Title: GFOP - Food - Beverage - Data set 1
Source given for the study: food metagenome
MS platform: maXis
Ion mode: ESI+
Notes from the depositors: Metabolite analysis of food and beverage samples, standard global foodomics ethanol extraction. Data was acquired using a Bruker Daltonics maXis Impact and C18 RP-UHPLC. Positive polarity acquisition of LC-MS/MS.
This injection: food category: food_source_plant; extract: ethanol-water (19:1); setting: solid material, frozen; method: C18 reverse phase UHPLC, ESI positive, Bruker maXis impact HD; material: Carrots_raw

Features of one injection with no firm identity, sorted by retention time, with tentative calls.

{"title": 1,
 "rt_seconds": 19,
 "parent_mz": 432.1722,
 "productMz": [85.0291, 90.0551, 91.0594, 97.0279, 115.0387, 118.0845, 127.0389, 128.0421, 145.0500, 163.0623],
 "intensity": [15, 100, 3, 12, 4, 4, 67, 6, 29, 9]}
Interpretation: Fragments with one fitting formula: 127.0389 C6H7O3+, 90.0551 C3H8NO2+, 85.0291 C4H5O2+.

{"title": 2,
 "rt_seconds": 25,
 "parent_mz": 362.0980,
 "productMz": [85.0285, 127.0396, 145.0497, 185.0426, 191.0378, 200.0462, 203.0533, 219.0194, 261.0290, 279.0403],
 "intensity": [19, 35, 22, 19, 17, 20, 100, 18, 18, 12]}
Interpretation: Fragments with one fitting formula: 145.0497 C6H9O4+, 127.0396 C6H7O3+, 85.0285 C4H5O2+.

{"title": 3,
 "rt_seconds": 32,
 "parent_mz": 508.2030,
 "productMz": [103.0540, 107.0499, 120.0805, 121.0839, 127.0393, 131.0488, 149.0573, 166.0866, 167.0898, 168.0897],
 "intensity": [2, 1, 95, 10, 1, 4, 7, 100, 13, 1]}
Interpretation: Ion formula probably C21H34NO13+. Another ion of the same compound would help confirm this. (p = 0.72).
Peak formulas, by exact mass: 166.0866 C9H12NO2+ | 131.0488 C9H7O+ | 120.0805 C8H10N+

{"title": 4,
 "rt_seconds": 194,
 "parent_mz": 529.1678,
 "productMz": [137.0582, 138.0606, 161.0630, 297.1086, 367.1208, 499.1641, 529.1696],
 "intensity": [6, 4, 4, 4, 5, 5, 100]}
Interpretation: Ion formula probably C25H30NaO11+. Another ion of the same compound would help confirm this.

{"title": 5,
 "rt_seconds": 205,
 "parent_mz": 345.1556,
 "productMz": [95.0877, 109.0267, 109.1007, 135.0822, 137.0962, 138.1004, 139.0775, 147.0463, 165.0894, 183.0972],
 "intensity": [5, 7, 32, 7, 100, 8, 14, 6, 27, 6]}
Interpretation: The ion is C16H25O8+. A better scan would help confirm this. (p = 0.90).
Peak formulas, by exact mass: 137.0962 C9H13O+ | 109.1007 C8H13+

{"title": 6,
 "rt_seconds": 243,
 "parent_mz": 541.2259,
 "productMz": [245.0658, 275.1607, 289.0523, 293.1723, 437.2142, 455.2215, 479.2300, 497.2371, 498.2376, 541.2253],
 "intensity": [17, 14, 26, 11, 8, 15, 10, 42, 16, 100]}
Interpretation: Tentative formulas, best first: C28H31F2N4O5+ (score 0.22, explains 79%).

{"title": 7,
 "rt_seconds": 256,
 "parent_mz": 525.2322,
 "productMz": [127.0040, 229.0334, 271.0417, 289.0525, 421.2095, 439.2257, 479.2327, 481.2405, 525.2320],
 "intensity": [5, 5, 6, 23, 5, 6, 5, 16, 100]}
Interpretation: C24H38NaO11+; most likely C24H38O11 as [M+Na]+. No structure assigned. A better scan would help confirm this. (p = 0.91).
Peak formulas, by exact mass: 525.2320 C24H38NaO11+ precursor | 481.2405 C23H38NaO9+ | 289.0525 C9H14NaO9+ | 271.0417 C9H12NaO8+ | 229.0334 C9H9O7+

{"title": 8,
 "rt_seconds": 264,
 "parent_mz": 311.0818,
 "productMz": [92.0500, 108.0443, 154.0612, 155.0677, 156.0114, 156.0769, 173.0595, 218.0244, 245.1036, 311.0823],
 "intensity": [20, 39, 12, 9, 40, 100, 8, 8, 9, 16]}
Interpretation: Likely Sulfadimethoxine, COc1cc(NS(=O)(=O)c2ccc(N)cc2)nc(OC)n1 (C12H14N4O4S, [M+H]+). (p = 0.79).
Ranked candidates for C12H14N4O4S [M+H]+: Sulfadimethoxine, COc1cc(NS(=O)(=O)c2ccc(N)cc2)nc(OC)n1, p=79% | sulphamoprine, COc1cc(OC)nc(NS(=O)(=O)c2ccc(N)cc2)n1, p=9% | Sulfadoxine, COc1ncnc(NS(=O)(=O)c2ccc(N)cc2)c1OC, p=5% | not listed, p=7%
Peak formulas, by exact mass: 311.0823 C12H15N4O4S+ precursor | 245.1036 C12H13N4O2+ | 156.0769 C6H10N3O2+ from *Nc1cc(OC)nc(OC)n1 | 156.0114 C6H6NO2S+ from *S(=O)(=O)c1ccc(N)cc1 | 154.0612 C6H8N3O2+ from *Nc1cc(OC)nc(OC)n1 | 108.0443 C6H6NO+ | 92.0500 C6H6N+ from *c1ccc(N)cc1

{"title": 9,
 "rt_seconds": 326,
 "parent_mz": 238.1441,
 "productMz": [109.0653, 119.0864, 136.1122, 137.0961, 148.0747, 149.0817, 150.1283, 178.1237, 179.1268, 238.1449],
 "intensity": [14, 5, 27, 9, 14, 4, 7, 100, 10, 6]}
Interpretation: The ion is C13H20NO3+. A better scan would help confirm this.

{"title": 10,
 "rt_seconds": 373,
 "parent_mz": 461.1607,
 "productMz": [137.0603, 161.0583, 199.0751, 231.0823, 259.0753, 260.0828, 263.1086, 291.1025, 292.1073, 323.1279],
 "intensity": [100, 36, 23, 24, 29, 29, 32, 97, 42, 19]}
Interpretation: C27H25O7+; most likely C27H24O7 as [M+H]+. No structure assigned. (p = 0.76).
Peak formulas, by exact mass: 323.1279 C20H19O4+ | 291.1025 C19H15O3+ | 260.0828 C18H12O2+• | 259.0753 C18H11O2+ | 199.0751 C13H11O2+ | 137.0603 C8H9O2+

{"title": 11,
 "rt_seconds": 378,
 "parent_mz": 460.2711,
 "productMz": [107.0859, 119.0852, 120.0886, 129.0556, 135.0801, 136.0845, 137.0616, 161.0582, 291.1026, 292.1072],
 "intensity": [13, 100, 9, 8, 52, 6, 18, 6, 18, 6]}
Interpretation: Fragments with one fitting formula: 119.0852 C9H11+, 107.0859 C8H11+. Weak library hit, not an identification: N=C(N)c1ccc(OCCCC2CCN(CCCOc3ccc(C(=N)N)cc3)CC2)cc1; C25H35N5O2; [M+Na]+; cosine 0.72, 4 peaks.

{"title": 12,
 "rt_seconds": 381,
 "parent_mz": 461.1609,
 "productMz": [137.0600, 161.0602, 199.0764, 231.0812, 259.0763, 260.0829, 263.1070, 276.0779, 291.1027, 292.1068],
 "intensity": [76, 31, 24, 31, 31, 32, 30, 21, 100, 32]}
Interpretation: C27H25O7+; most likely C27H24O7 as [M+H]+. No structure assigned. (p = 0.76).
Peak formulas, by exact mass: 291.1027 C19H15O3+ | 276.0779 C18H12O3+• | 263.1070 C18H15O2+ | 260.0829 C18H12O2+• | 259.0763 C18H11O2+ | 231.0812 C17H11O+ | 161.0602 C10H9O2+ | 137.0600 C8H9O2+

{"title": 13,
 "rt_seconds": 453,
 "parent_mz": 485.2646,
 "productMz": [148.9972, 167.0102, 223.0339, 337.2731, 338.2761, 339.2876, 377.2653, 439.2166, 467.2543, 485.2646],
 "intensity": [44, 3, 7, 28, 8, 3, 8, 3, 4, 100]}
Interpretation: [M+Na]+ of C23H43O7P; a weak lead is CCCCCC=CCC=CCCCCCCCC(=O)OCC(O)COP(=O)(O)OCC or something close to it. (p = 0.52).
Ranked candidates for C23H43O7P [M+Na]+: CCCCCC=CCC=CCCCCCCCC(=O)OCC(O)COP(=O)(O)OCC, p=35% | CCCCCC=CCC=CCCCCCCCC(=O)OCC(O)COP(=O)(OC)OC (in silico), p=7% | not listed, p=58%
Peak formulas, by exact mass: 485.2646 C23H43NaO7P+ precursor | 467.2543 C23H41NaO6P+ | 377.2653 C21H38NaO4+ | 339.2876 C19H40NaO3+ | 337.2731 C21H37O3+ | 223.0339 C5H13NaO6P+ | 148.9972 C2H7NaO4P+

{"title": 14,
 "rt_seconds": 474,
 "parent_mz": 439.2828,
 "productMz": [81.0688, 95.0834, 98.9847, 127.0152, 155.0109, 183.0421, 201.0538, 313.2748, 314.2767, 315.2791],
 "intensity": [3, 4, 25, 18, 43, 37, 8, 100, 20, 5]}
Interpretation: [M+H]+ of C21H43O7P; a weak lead is CCCCCCCCCCCCCCCC(=O)OCC(O)COP(=O)(O)OCC or something close to it. (p = 0.69).
Ranked candidates for C21H43O7P [M+H]+: CCCCCCCCCCCCCCCC(=O)OCC(O)COP(=O)(O)OCC, p=69% | CCCCCCCCCCCCCCCC(=O)OCC(O)COP(=O)(OC)OC, p=7% | not listed, p=24%
Peak formulas, by exact mass: 313.2748 C19H37O3+ | 183.0421 C5H12O5P+ | 155.0109 C3H8O5P+ | 127.0152 C2H8O4P+ | 98.9847 H4O4P+

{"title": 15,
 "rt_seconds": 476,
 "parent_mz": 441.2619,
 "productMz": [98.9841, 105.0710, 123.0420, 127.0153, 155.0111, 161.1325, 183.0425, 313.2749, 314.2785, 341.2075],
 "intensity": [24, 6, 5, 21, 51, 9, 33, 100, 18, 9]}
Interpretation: [M+H]+ of C20H41O8P; a weak lead is CCCCCCCCCCCCCC(=O)OCC(O)COP(=O)(O)OCC(C)O or something close to it. (p = 0.51).
Ranked candidates for C20H41O8P [M+H]+: CCCCCCCCCCCCCCCC(=O)OC(COCO)COP(=O)(O)O, p=7% | CCCCCCCCCCCCCC(=O)OCC(O)COP(=O)(O)OCC(C)O, p=4% | not listed, p=89%
Peak formulas, by exact mass: 341.2075 C15H34O6P+ | 313.2749 C19H37O3+ | 183.0425 C5H12O5P+ | 161.1325 C12H17+ | 155.0111 C3H8O5P+ | 127.0153 C2H8O4P+ | 98.9841 H4O4P+

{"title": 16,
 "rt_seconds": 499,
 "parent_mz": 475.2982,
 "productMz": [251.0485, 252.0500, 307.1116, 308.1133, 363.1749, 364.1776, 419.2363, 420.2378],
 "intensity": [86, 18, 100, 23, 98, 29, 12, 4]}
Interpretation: Ion formula probably C28H44O4P+. A better scan would help confirm this.

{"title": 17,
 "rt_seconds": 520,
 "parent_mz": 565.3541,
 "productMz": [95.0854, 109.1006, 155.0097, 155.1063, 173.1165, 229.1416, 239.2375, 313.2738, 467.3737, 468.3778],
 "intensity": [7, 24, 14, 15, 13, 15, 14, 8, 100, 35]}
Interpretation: Probably PA 25:1;O, C28H53O9P, as [M+H]+. (p = 0.78).
Peak formulas, by exact mass: 467.3737 C28H51O5+ | 313.2738 C19H37O3+ | 239.2375 C16H31O+ | 173.1165 C9H17O3+ | 155.1063 C9H15O2+ | 155.0097 C3H8O5P+ | 109.1006 C8H13+ | 95.0854 C7H11+

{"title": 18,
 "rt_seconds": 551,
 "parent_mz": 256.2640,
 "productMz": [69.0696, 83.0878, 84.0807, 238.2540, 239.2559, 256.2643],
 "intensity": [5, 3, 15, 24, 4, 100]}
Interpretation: Tentatively the lipid SPB 16:1;O (C16H33NO, [M+H]+). (p = 0.53).
Peak formulas, by exact mass: 256.2643 C16H34NO+ precursor | 238.2540 C16H32N+ | 84.0807 C5H10N+ | 69.0696 C5H9+

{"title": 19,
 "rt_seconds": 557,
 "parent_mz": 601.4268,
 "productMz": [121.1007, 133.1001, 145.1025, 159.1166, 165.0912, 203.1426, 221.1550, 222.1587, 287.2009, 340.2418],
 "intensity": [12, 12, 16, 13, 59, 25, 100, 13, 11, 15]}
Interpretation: Ion formula probably C40H57O4+. A better scan would help confirm this.

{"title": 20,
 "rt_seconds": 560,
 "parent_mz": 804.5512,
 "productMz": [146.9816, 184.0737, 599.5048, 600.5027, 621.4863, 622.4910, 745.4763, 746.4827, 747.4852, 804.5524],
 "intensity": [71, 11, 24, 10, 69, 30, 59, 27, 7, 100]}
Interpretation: Tentatively the lipid PC 36:4 (C44H80NO8P, [M+Na]+). (p = 0.50).
Peak formulas, by exact mass: 804.5524 C44H80NNaO8P+ precursor | 746.4827 C41H72NaO8P+• | 745.4763 C41H71NaO8P+ | 599.5048 C39H67O4+ | 146.9816 C2H5NaO4P+

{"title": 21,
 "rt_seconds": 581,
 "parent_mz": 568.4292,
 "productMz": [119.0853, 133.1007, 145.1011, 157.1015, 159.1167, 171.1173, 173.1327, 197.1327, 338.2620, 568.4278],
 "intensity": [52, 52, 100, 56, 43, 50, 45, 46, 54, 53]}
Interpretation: Fragments with one fitting formula: 173.1327 C13H17+, 171.1173 C13H15+, 159.1167 C12H15+, 157.1015 C12H13+, 145.1011 C11H13+, 133.1007 C10H13+, 119.0853 C9H11+. Tentative formulas, best first: C36H59NO2P+ (score 0.14, explains 100%).

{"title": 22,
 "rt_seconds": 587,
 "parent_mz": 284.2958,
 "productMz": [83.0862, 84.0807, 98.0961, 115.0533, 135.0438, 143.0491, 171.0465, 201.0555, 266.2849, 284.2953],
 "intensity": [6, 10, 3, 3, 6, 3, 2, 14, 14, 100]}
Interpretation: C18H38NO+; most likely C18H37NO as [M+H]+. No structure assigned. (p = 0.85).
Peak formulas, by exact mass: 284.2953 C18H38NO+ precursor | 266.2849 C18H36N+ | 98.0961 C6H12N+ | 84.0807 C5H10N+ | 83.0862 C6H11+

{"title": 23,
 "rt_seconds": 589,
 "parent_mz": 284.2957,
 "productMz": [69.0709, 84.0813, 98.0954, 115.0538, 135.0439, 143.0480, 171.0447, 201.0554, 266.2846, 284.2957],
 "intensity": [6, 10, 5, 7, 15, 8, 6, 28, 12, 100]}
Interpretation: C18H38NO+; most likely C18H37NO as [M+H]+. No structure assigned.

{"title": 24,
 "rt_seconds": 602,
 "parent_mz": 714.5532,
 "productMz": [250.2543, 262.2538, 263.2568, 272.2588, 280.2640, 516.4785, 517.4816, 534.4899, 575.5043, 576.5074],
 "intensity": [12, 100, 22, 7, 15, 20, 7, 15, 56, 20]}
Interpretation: Tentatively the lipid HexCer 34:2;O3 (C40H75NO9, [M+H]+). (p = 0.54).
Peak formulas, by exact mass: 575.5043 C37H67O4+ | 534.4899 C34H64NO3+ | 516.4785 C34H62NO2+ | 280.2640 C18H34NO+ | 272.2588 C16H34NO2+ | 262.2538 C18H32N+

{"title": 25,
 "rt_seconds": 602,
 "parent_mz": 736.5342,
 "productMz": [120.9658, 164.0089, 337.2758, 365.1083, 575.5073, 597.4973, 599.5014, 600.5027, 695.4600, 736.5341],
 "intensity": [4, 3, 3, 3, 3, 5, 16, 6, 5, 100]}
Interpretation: Probably HexCer 34:2;O3, C40H75NO9, as [M+Na]+. Another ion of the same compound would help confirm this. (p = 0.83).
Peak formulas, by exact mass: 736.5341 C40H75NNaO9+ precursor | 337.2758 C24H35N+• | 164.0089 C6H5NaO4+•

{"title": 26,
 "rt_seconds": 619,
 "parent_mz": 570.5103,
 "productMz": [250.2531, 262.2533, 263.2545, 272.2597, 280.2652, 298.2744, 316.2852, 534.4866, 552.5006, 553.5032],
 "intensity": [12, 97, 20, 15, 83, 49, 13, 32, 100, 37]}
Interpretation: C34H68NO5+; most likely C34H67NO5 as [M+H]+. No structure assigned. (p = 0.99).
Peak formulas, by exact mass: 552.5006 C34H66NO4+ | 534.4866 C34H64NO3+ | 316.2852 C18H38NO3+ | 298.2744 C18H36NO2+ | 262.2533 C18H32N+ | 250.2531 C17H32N+

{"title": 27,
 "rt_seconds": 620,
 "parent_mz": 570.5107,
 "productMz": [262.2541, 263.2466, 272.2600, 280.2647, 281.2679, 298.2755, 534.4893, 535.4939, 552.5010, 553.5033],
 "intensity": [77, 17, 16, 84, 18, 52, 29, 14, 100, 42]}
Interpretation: C34H68NO5+; most likely C34H67NO5 as [M+H]+. No structure assigned. (p = 0.99).
Peak formulas, by exact mass: 552.5010 C34H66NO4+ | 534.4893 C34H64NO3+ | 280.2647 C18H34NO+ | 262.2541 C18H32N+

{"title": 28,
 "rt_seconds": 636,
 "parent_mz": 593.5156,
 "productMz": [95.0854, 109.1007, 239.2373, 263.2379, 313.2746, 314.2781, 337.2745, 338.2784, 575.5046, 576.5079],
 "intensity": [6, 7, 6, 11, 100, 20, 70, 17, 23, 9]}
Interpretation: Ion formula probably C37H69O5+.
Peak formulas, by exact mass: 575.5046 C37H67O4+ | 337.2745 C21H37O3+ | 313.2746 C19H37O3+ | 263.2379 C18H31O+ | 239.2373 C16H31O+ | 109.1007 C8H13+ | 95.0854 C7H11+

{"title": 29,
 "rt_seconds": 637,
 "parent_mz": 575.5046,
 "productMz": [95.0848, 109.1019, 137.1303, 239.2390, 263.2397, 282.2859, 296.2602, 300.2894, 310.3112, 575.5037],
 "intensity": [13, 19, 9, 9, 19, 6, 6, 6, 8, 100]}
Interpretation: Ion formula probably C37H67O4+. A better scan would help confirm this.

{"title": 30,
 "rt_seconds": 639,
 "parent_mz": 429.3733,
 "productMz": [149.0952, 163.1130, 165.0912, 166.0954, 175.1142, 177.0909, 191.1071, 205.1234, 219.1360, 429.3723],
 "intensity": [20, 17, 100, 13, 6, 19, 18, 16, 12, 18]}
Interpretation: The ion is C29H49O2+. A better scan would help confirm this. (p = 0.94).
Ranked candidates for C29H48O2 [M+H]+: C=C(C)CCCC(C)CCCC(C)CCCC1(C)CCc2c(C)c(O)c(C)c(C)c2O1, p=30% | C=C(C)C(CCC(C)CCCC(C)C)CCC1(C)CCc2c(C)c(O)c(C)c(C)c2O1, p=3% | not listed, p=67%
Peak formulas, by exact mass: 429.3723 C29H49O2+ precursor | 191.1071 C12H15O2+ | 177.0909 C11H13O2+ | 165.0912 C10H13O2+ | 149.0952 C10H13O+

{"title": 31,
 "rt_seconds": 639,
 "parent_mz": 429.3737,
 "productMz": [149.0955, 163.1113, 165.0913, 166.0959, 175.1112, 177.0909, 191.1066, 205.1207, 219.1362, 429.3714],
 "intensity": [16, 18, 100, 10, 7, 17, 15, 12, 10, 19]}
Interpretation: C29H49O2+; most likely C29H48O2 as [M+H]+. No structure assigned. Likely class: Prenol lipids. (p = 0.73).
Ranked candidates for C29H48O2 [M+H]+: C=C(C)CCCC(C)CCCC(C)CCCC1(C)CCc2c(C)c(O)c(C)c(C)c2O1, p=30% | C=C(C)C(CCC(C)CCCC(C)C)CCC1(C)CCc2c(C)c(O)c(C)c(C)c2O1, p=3% | not listed, p=67%
Peak formulas, by exact mass: 429.3714 C29H49O2+ precursor | 191.1066 C12H15O2+ | 177.0909 C11H13O2+ | 175.1112 C12H15O+ | 165.0913 C10H13O2+ | 163.1113 C11H15O+ | 149.0955 C10H13O+

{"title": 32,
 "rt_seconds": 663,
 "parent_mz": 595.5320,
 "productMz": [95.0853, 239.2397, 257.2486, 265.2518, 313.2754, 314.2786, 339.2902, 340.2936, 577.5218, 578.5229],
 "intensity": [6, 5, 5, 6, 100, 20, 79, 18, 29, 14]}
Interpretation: The ion is C37H71O5+. A better scan would help confirm this.

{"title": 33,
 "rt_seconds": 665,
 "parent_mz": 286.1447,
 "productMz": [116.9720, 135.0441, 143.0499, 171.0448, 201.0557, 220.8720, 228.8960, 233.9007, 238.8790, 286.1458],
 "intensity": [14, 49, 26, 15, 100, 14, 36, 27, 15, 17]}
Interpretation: The ion is C17H20NO3+. A better scan would help confirm this.

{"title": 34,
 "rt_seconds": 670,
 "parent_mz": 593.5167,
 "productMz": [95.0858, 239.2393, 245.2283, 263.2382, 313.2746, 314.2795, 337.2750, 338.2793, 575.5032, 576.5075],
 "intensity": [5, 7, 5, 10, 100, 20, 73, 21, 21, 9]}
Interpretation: Ion formula probably C37H69O5+.
Peak formulas, by exact mass: 575.5032 C37H67O4+ | 337.2750 C21H37O3+ | 313.2746 C19H37O3+ | 95.0858 C7H11+
